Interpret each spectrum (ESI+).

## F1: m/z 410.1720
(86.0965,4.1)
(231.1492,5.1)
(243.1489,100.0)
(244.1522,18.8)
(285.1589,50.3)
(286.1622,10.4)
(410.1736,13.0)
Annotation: Best ion formula, uncertain: C19H28N3O5S+. Estimated probability 0.58. It comes off at 3.1 min.
Peak assignments: 410.1736 C19H28N3O5S+ precursor; 285.1589 C17H21N2O2+; 243.1489 C15H19N2O+; 231.1492 C14H19N2O+; 86.0965 C5H12N+

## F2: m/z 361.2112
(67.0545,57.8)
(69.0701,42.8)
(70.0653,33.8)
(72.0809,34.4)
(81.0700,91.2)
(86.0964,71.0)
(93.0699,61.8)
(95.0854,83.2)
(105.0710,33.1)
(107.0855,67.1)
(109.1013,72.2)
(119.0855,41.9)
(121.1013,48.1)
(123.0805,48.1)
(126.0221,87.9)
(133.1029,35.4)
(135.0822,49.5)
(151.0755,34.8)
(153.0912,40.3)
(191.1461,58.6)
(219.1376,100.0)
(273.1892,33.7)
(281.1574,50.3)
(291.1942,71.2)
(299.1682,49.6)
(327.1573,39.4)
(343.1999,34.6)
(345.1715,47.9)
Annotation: Best ion formula, uncertain: C20H29N2O4+. Another ion of the same compound would help confirm this. Estimated probability 0.54. It comes off at 3.1 min.
Peak assignments: 343.1999 C20H27N2O3+; 291.1942 C18H27O3+; 219.1376 C14H19O2+; 153.0912 C9H13O2+; 151.0755 C9H11O2+; 123.0805 C8H11O+; 121.1013 C9H13+; 119.0855 C9H11+; 109.1013 C8H13+; 107.0855 C8H11+; 95.0854 C7H11+; 93.0699 C7H9+; 86.0964 C5H12N+; 81.0700 C6H9+; 72.0809 C4H10N+; 70.0653 C4H8N+; 69.0701 C5H9+; 67.0545 C5H7+

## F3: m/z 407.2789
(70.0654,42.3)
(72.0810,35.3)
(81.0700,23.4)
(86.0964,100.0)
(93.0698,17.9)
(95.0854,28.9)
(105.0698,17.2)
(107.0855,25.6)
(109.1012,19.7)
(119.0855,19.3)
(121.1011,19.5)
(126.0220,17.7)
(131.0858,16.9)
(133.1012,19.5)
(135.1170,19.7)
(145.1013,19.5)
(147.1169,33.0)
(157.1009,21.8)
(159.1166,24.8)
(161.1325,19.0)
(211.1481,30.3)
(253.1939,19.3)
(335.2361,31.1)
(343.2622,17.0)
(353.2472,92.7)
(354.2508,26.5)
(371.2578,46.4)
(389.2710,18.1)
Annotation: Mass differences fit 2 H2O to 371.2578, 3 H2O to 353.2472, CH2O2 + H2O to 343.2622. By mass alone: 161.1325 C12H17+, 159.1166 C12H15+, 157.1009 C12H13+, 147.1169 C11H15+, 145.1013 C11H13+, 135.1170 C10H15+, 133.1012 C10H13+, 131.0858 C10H11+, 121.1011 C9H13+, 119.0855 C9H11+, 109.1012 C8H13+, 107.0855 C8H11+, 105.0698 C8H9+, 95.0854 C7H11+, 93.0698 C7H9+, 86.0964 C5H12N+, 81.0700 C6H9+, 72.0810 C4H10N+, 70.0654 C4H8N+. It comes off at 3.1 min.

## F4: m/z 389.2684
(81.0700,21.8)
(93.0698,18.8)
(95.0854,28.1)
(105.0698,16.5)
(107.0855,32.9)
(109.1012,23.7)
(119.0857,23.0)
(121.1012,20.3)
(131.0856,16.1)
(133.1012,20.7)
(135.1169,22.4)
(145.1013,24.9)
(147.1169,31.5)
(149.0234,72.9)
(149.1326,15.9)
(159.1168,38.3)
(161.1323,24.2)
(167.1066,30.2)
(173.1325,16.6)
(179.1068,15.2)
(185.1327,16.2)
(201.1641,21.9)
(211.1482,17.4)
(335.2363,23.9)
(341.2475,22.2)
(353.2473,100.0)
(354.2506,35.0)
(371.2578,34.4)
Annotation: Mass differences fit H2O to 371.2578, 2 H2O to 353.2473, 3 H2O to 335.2363. By mass alone: 173.1325 C13H17+, 161.1323 C12H17+, 159.1168 C12H15+, 149.1326 C11H17+, 147.1169 C11H15+, 145.1013 C11H13+, 135.1169 C10H15+, 133.1012 C10H13+, 131.0856 C10H11+, 121.1012 C9H13+, 119.0857 C9H11+, 109.1012 C8H13+, 107.0855 C8H11+, 105.0698 C8H9+, 95.0854 C7H11+, 93.0698 C7H9+, 81.0700 C6H9+. It comes off at 3.1 min.

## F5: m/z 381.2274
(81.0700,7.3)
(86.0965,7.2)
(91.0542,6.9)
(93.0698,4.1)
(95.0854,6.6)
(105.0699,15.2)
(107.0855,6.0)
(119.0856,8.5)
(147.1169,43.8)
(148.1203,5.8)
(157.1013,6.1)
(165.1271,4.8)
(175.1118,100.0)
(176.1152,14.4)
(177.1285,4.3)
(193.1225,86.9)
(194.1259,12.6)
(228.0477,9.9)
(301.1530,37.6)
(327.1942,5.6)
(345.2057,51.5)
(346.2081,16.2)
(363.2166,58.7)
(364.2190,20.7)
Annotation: Likely formula C21H32O6 ([M+H]+, ion C21H33O6+). Estimated probability 0.74. It comes off at 3.2 min.
Peak assignments: 363.2166 C21H31O5+; 345.2057 C21H29O4+; 327.1942 C21H27O3+; 193.1225 C12H17O2+; 177.1285 C12H17O+; 175.1118 C12H15O+; 165.1271 C11H17O+; 157.1013 C12H13+; 147.1169 C11H15+; 119.0856 C9H11+; 107.0855 C8H11+; 105.0699 C8H9+; 95.0854 C7H11+; 93.0698 C7H9+; 91.0542 C7H7+; 81.0700 C6H9+

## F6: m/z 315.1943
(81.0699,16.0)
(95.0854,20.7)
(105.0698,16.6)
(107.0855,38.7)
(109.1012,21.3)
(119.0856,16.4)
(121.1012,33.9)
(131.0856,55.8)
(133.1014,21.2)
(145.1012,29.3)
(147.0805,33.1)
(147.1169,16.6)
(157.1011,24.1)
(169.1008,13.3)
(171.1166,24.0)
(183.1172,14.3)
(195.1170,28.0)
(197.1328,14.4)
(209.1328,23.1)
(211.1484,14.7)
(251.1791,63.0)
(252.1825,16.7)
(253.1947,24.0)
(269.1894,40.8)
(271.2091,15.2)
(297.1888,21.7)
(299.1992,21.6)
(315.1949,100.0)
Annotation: Mass differences fit CH2O2 to 269.1894, CH2O2 + H2O to 251.1791. By mass alone: 171.1166 C13H15+, 169.1008 C13H13+, 157.1011 C12H13+, 147.1169 C11H15+, 145.1012 C11H13+, 133.1014 C10H13+, 131.0856 C10H11+, 121.1012 C9H13+, 119.0856 C9H11+, 109.1012 C8H13+, 107.0855 C8H11+, 105.0698 C8H9+, 95.0854 C7H11+, 81.0699 C6H9+. It comes off at 3.1 min.

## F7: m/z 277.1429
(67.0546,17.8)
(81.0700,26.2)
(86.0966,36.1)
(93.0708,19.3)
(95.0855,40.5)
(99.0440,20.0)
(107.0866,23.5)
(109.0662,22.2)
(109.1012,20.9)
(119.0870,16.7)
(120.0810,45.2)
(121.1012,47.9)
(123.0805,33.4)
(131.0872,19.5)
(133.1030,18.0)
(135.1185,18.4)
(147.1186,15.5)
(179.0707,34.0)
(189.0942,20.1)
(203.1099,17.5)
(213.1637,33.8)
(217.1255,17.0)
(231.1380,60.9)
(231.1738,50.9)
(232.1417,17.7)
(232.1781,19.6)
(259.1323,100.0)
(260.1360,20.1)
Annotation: Mass differences fit H2O to 259.1323, CH2O2 to 231.1380. By mass alone: 121.1012 C9H13+, 120.0810 C8H10N+, 109.1012 C8H13+, 107.0866 C8H11+, 95.0855 C7H11+, 93.0708 C7H9+, 86.0966 C5H12N+, 81.0700 C6H9+, 67.0546 C5H7+. It comes off at 3.0 min.

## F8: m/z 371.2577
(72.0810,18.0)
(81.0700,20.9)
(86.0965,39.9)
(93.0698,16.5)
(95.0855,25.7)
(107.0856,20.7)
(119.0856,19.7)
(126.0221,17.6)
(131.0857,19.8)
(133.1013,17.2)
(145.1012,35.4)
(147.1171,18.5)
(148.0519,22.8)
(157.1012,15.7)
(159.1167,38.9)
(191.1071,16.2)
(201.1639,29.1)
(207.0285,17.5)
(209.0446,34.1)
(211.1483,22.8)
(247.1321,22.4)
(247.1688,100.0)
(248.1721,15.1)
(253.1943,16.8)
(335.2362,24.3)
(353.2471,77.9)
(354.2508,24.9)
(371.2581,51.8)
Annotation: Mass differences fit H2O to 353.2471, 2 H2O to 335.2362. By mass alone: 159.1167 C12H15+, 157.1012 C12H13+, 147.1171 C11H15+, 145.1012 C11H13+, 133.1013 C10H13+, 131.0857 C10H11+, 119.0856 C9H11+, 107.0856 C8H11+, 95.0855 C7H11+, 93.0698 C7H9+, 86.0965 C5H12N+, 81.0700 C6H9+, 72.0810 C4H10N+. It comes off at 3.1 min.

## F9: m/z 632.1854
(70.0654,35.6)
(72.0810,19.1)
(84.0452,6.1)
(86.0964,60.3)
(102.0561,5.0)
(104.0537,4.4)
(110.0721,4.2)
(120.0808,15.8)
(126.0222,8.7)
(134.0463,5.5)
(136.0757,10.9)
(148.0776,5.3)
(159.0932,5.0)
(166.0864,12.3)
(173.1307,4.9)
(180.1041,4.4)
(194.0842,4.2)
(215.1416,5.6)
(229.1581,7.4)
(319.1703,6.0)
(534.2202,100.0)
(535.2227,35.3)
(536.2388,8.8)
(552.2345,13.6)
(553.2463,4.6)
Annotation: By mass alone: 120.0808 C8H10N+, 86.0964 C5H12N+, 84.0452 C4H6NO+, 72.0810 C4H10N+, 70.0654 C4H8N+. It comes off at 3.0 min.

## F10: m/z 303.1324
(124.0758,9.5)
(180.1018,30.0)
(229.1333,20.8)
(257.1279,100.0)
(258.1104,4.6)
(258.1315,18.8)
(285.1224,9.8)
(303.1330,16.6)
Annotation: Likely formula C16H18N2O4 ([M+H]+, ion C16H19N2O4+). Estimated probability 0.80. It comes off at 3.1 min.
Peak assignments: 303.1330 C16H19N2O4+ precursor; 285.1224 C16H17N2O3+; 257.1279 C15H17N2O2+; 229.1333 C14H17N2O+; 180.1018 C10H14NO2+; 124.0758 C7H10NO+

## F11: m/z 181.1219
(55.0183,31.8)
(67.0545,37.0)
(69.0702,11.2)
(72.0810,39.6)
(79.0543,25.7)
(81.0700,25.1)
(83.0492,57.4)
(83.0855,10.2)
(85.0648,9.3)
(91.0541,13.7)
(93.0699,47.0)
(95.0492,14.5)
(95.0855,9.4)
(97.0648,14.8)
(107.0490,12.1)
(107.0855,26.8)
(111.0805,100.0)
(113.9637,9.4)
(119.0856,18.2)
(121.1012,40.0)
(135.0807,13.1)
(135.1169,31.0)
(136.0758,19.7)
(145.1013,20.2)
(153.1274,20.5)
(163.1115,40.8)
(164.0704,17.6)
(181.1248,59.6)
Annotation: Mass differences fit H2O to 163.1115, CO to 153.1274, CH2O2 to 135.1169, C2H4O2 to 121.1012. By mass alone: 135.1169 C10H15+, 121.1012 C9H13+, 119.0856 C9H11+, 107.0855 C8H11+, 95.0855 C7H11+, 93.0699 C7H9+, 91.0541 C7H7+, 83.0855 C6H11+, 81.0700 C6H9+, 79.0543 C6H7+, 72.0810 C4H10N+, 69.0702 C5H9+, 67.0545 C5H7+, 55.0183 C3H3O+. It comes off at 3.1 min.

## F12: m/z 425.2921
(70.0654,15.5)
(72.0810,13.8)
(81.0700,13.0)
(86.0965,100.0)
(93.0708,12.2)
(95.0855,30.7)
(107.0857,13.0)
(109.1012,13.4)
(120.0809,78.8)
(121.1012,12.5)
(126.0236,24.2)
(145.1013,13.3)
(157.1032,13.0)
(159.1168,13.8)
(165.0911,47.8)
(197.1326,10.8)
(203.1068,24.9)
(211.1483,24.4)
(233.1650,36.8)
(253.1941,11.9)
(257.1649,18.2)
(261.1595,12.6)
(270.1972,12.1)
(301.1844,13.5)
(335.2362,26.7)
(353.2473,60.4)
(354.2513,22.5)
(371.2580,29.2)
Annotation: By mass alone: 159.1168 C12H15+, 145.1013 C11H13+, 121.1012 C9H13+, 120.0809 C8H10N+, 109.1012 C8H13+, 107.0857 C8H11+, 95.0855 C7H11+, 93.0708 C7H9+, 86.0965 C5H12N+, 81.0700 C6H9+, 72.0810 C4H10N+, 70.0654 C4H8N+. It comes off at 3.1 min.

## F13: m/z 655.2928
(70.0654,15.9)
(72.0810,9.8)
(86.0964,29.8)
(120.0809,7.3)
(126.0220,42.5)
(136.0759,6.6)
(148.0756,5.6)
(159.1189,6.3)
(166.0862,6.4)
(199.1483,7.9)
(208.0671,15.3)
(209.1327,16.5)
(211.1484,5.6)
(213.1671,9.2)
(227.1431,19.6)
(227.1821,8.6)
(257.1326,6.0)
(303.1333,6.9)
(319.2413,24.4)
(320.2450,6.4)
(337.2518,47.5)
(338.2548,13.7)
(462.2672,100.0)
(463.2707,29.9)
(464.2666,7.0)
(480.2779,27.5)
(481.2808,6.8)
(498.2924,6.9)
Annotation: Likely formula C28H47NO11S2 ([M+NH4]+, ion C28H51N2O11S2+). Estimated probability 0.74. It comes off at 3.1 min.
Peak assignments: 303.1333 C16H19N2O4+; 227.1821 C14H27S+; 227.1431 C16H19O+; 213.1671 C13H25S+; 211.1484 C16H19+; 208.0671 C10H12N2OS+•; 199.1483 C15H19+; 166.0862 C9H12NO2+; 148.0756 C9H10NO+; 136.0759 C8H10NO+; 126.0220 C2H8NO3S+; 120.0809 C8H10N+; 86.0964 C5H12N+; 72.0810 C4H10N+; 70.0654 C4H8N+

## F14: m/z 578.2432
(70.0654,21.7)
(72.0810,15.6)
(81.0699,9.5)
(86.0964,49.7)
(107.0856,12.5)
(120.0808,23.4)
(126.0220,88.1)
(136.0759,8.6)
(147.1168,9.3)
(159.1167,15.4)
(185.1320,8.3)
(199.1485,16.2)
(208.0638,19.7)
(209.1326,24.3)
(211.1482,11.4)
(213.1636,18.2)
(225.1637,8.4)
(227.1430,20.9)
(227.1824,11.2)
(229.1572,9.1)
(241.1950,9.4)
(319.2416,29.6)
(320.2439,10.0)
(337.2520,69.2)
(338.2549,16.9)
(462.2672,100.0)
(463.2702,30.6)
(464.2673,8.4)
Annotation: Tentatively 3-Sulfocholyltaurine, CC(CCC(=O)NCCS(=O)(=O)O)C1CCC2C3C(O)CC4CC(OS(=O)(=O)O)CCC4(C)C3CC(O)C12C or a related isomer (C26H45NO10S2, [M+H-H2O]+). Estimated probability 0.52. It comes off at 3.1 min.
Chance of each structure: 3-Sulfocholyltaurine, CC(CCC(=O)NCCS(=O)(=O)O)C1CCC2C3C(O)CC4CC(OS(=O)(=O)O)CCC4(C)C3CC(O)C12C as [M+H-H2O]+ 0.20; CC(CCC(=O)NCCS(=O)(=O)O)C1CCC2C3C(OS(=O)(=O)O)CC4CC(O)CCC4(C)C3CC(O)C12C as [M+H-H2O]+ 0.07; CC(CCC(=O)NCCS(=O)(=O)O)C1CCC2C3C(O)C=C4CC(OS(=O)(=O)O)CCC4(C)C3CCC12C as [M+H]+ 0.06; something else 0.67
Peak assignments: 462.2672 C22H40NO9+; 337.2520 C24H33O+; 319.2416 C24H31+; 241.1950 C18H25+; 229.1572 C16H21O+; 227.1824 C14H27S+; 227.1430 C16H19O+; 225.1637 C17H21+; 213.1636 C16H21+; 211.1482 C16H19+; 209.1326 C16H17+; 208.0638 C7H14NO4S+; 199.1485 C15H19+; 185.1320 C14H17+; 159.1167 C12H15+; 147.1168 C11H15+; 136.0759 C8H10NO+; 126.0220 C2H8NO3S+; 120.0808 C8H10N+; 107.0856 C8H11+; 86.0964 C5H12N+; 81.0699 C6H9+; 72.0810 C4H10N+; 70.0654 C4H8N+

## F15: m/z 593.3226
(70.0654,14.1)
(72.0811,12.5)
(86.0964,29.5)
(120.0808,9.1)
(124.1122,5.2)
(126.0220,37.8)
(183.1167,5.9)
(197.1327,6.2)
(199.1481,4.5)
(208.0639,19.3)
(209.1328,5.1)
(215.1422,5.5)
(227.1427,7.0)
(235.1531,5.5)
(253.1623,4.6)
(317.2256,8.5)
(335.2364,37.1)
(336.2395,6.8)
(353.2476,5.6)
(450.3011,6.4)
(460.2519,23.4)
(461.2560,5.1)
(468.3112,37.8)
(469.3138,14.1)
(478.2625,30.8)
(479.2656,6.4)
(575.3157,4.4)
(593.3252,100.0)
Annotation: Tentative formulas, best first: C34H45N2O7+ (95% of fragment height); C31H49N2O7S+ (100% of fragment height). By mass alone: 124.1122 C8H14N+, 120.0808 C8H10N+, 86.0964 C5H12N+, 72.0811 C4H10N+, 70.0654 C4H8N+. It comes off at 3.2 min.

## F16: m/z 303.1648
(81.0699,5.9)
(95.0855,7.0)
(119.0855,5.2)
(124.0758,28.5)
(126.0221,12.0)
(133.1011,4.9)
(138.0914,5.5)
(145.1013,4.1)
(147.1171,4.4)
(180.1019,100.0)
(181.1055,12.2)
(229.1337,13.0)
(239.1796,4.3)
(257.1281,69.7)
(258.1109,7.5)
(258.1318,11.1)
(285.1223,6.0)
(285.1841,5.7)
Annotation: By mass alone: 95.0855 C7H11+, 81.0699 C6H9+. It comes off at 3.0 min.

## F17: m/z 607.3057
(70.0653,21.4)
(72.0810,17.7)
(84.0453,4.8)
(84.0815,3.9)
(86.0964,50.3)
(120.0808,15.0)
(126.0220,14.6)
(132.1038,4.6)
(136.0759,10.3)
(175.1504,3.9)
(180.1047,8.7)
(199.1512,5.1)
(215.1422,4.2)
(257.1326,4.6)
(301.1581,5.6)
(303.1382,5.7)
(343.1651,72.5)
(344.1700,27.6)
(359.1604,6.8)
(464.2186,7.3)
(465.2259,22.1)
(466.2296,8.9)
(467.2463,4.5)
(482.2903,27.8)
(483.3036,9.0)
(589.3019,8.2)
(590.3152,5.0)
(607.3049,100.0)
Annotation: By mass alone: 120.0808 C8H10N+, 86.0964 C5H12N+, 84.0815 C5H10N+, 84.0453 C4H6NO+, 72.0810 C4H10N+, 70.0653 C4H8N+. It comes off at 3.1 min.

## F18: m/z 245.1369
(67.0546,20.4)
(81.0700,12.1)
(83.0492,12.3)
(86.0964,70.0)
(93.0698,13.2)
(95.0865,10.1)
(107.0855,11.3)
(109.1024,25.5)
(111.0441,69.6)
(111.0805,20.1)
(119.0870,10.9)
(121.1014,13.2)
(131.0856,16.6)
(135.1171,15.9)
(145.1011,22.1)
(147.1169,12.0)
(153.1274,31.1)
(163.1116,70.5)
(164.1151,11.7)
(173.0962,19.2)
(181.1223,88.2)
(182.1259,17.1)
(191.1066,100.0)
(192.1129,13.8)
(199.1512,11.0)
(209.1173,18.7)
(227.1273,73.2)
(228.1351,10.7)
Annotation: Mass differences fit H2O to 227.1273, 3 H2O to 191.1066. By mass alone: 147.1169 C11H15+, 145.1011 C11H13+, 135.1171 C10H15+, 131.0856 C10H11+, 121.1014 C9H13+, 107.0855 C8H11+, 95.0865 C7H11+, 93.0698 C7H9+, 86.0964 C5H12N+, 81.0700 C6H9+, 67.0546 C5H7+. It comes off at 3.1 min.

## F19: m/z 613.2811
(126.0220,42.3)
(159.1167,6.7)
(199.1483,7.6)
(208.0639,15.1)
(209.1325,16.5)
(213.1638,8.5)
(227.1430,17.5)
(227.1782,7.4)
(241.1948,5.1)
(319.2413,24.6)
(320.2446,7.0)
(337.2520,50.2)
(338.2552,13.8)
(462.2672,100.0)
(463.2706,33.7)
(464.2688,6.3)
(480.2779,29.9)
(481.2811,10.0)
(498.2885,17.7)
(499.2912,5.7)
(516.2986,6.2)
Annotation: Tentatively 3-Sulfocholyltaurine, CC(CCC(=O)NCCS(=O)(=O)O)C1CCC2C3C(O)CC4CC(OS(=O)(=O)O)CCC4(C)C3CC(O)C12C or a related isomer (C26H45NO10S2, [M+NH4]+). Likely class: Steroids and steroid derivatives. Estimated probability 0.52. It comes off at 3.2 min.
Chance of each structure for C26H45NO10S2 [M+NH4]+: 3-Sulfocholyltaurine, CC(CCC(=O)NCCS(=O)(=O)O)C1CCC2C3C(O)CC4CC(OS(=O)(=O)O)CCC4(C)C3CC(O)C12C 0.28; CC(CCC(=O)NCCS(=O)(=O)O)C1CCC2C3C(OS(=O)(=O)O)CC4CC(O)CCC4(C)C3CC(O)C12C 0.14; CC(CCC(=O)NCCS(=O)(=O)O)C1CCC2C3C(O)CC4CC(O)CCC4(C)C3CC(OS(=O)(=O)O)C12C (in silico) 0.03; something else 0.55
Peak assignments: 516.2986 C26H46NO7S+; 498.2885 C23H48NO6S2+; 462.2672 C22H40NO9+; 241.1948 C18H25+; 227.1782 C17H23+; 227.1430 C16H19O+; 213.1638 C16H21+; 208.0639 C7H14NO4S+; 199.1483 C15H19+; 159.1167 C12H15+; 126.0220 C2H8NO3S+

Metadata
Sample origin: Mus musculus
Mass spectrometer: Q-Exactive
Preparation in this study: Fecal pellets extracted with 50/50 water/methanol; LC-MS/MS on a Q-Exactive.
Time: collection 12
Material: feces
Treatment: intermittent hypoxia (IHH)
Genotype: LDLR knockout
Extract: 50/50 water/methanol
Dose: 6 weeks
Latitude and longitude as deposited: 32.84 N, 117.26 W
Medium: high-fat diet
Cage: 6
Setting: In chamber
Title: Mouse Fecal Metabolites
